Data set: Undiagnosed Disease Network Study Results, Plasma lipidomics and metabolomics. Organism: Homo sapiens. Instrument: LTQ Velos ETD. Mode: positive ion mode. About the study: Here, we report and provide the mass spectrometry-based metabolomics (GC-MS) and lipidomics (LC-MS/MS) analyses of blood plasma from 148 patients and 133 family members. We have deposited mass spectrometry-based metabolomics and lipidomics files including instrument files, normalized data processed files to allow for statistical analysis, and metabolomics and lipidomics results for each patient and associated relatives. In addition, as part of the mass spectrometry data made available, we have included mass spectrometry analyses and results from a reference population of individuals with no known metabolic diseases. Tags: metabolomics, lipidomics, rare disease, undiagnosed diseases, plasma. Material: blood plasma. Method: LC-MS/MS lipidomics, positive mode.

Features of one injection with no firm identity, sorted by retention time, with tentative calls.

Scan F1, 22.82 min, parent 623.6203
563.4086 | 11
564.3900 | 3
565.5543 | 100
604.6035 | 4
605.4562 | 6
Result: Reads as inorganic or metal-containing ion. A better scan would help confirm this.

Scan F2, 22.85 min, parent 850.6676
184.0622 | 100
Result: Ion formula probably C50H93NO7P+. A better scan would help confirm this.

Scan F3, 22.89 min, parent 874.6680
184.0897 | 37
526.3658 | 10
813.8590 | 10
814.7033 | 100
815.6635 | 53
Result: Ion formula probably C52H93NO7P+. A better scan would help confirm this.

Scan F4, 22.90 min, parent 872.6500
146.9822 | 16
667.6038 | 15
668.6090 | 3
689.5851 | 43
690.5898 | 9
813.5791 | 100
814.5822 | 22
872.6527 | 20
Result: Likely formula C50H92NO7P ([M+Na]+, ion C50H92NNaO7P+).
Peak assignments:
872.6527 precursor
813.5791 C47H83NaO7P+ loss of C3H9N
667.6038 C45H79O3+
146.9822 C2H5NaO4P+

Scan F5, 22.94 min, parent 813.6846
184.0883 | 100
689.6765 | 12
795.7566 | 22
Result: [M+H]+ of SM 42:2;O2, C47H93N2O6P. A better scan would help confirm this.

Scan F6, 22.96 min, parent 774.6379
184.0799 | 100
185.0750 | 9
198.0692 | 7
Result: Ion formula probably C44H89NO7P+. A better scan would help confirm this.

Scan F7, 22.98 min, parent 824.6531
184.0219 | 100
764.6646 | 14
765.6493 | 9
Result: Ion formula probably C48H91NO7P+. A better scan would help confirm this. Some main peaks are unassigned, so the spectrum may be mixed.

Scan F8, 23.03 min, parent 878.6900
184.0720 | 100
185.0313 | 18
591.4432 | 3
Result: Ion formula probably C52H95NO7P+. What was isolated is the M+2 isotope of that ion.
